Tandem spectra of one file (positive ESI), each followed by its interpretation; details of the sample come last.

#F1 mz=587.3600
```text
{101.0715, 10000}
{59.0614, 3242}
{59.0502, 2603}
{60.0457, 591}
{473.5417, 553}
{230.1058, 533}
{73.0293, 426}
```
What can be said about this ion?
Fragments with one fitting formula: 101.0715 C4H9N2O+, 59.0614 C2H7N2+, 59.0502 C3H7O+. RT = 4895 s

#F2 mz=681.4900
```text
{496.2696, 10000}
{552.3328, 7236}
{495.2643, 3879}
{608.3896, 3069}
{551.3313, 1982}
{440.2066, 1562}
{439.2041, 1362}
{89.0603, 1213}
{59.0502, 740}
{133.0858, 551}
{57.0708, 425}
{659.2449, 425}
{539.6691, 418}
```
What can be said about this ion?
Ion formula probably C42H67NO4P+. The selected precursor is its M+1 isotope peak. RT = 4890 s

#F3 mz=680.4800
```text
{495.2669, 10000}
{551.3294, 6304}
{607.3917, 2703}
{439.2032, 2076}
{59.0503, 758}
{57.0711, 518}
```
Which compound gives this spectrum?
Main product ions: 607.3917 C38H56O4P+, 551.3294 C34H48O4P+, 495.2669 C30H40O4P+. [M+NH4]+ of C42H63O4P; probably Tris(2,4-di-tert-butylphenyl)phosphate, CC(C)(C)c1ccc(OP(=O)(Oc2ccc(C(C)(C)C)cc2C(C)(C)C)Oc2ccc(C(C)(C)C)cc2C(C)(C)C)c(C(C)(C)C)c1 or a near isomer. Confidence 0.90. RT = 4889 s.
Ranked candidates for C42H63O4P [M+NH4]+: Tris(2,4-di-tert-butylphenyl)phosphate, CC(C)(C)c1ccc(OP(=O)(Oc2ccc(C(C)(C)C)cc2C(C)(C)C)Oc2ccc(C(C)(C)C)cc2C(C)(C)C)c(C(C)(C)C)c1: 47%; not listed: 53%

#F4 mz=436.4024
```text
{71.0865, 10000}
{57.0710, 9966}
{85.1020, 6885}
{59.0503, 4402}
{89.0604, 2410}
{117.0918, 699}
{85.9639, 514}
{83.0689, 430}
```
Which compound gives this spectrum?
Fragments: 85.1020 C6H13+, 71.0865 C5H11+, 59.0503 C3H7O+, 57.0710 C4H9+. [M+NH4]+ of C24H50O5; a weak lead is CCCCCCCCCCCCOCC(C)OCC(C)OCC(C)OCC(C)O or something close to it. Likely class: Organooxygen compounds. Confidence 0.56. RT = 4867 s.
Ranked candidates for C24H50O5 [M+NH4]+: CCCCCCCCCCCCOCC(C)OCC(C)OCC(C)OCC(C)O: 56%; 2-[2-[2-(2-dodecoxypropoxy)propoxy]propoxy]propan-1-ol, CCCCCCCCCCCCOC(C)COC(C)COC(C)COC(C)CO: 21%; not listed: 23%

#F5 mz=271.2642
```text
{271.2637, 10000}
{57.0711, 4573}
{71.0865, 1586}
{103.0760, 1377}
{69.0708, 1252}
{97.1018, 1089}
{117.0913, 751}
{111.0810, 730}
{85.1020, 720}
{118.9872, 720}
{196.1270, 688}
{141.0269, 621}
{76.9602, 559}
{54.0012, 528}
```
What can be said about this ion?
Fragments: 103.0760 C5H11O2+, 71.0865 C5H11+. Ion C17H35O2+, likely [M+H]+ of C17H34O2; structure open. RT = 4892 s

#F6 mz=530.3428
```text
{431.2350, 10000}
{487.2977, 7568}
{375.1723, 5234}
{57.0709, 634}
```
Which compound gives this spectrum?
Ranked ion formulas (unconfirmed): C31H49NO4P+ (86% of fragment height). If right, neutral C31H48NO4P, [M+H]+. Assuming C31H49NO4P+: fragments: 487.2977 C29H44O4P+, 431.2350 C25H36O4P+, 375.1723 C21H28O4P+, 57.0709 C4H9+. RT = 4893 s

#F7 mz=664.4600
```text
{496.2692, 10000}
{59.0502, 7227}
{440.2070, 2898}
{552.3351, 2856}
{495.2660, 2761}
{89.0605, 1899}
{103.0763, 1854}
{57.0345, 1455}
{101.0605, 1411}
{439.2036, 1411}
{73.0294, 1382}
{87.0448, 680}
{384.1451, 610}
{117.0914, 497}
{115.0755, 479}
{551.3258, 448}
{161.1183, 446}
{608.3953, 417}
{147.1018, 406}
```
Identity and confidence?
Ion formula probably C42H64O4P+. The selected precursor is its M+1 isotope peak. RT = 4876 s

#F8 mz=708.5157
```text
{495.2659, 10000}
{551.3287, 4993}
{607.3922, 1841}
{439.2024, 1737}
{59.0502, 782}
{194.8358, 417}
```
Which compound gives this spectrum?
Fragments with one fitting formula: 59.0502 C3H7O+. Ranked ion formulas (unconfirmed): C44H71NO4P+ (81% of fragment height). RT = 4868 s

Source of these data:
Source: Streptomyces coelicolor
Acquired on: Diones UltiMate 3000
Preparation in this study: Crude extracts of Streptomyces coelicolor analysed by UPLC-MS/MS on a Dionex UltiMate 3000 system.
Project: Streptomyces data August 2019
Tags: Streptomyces
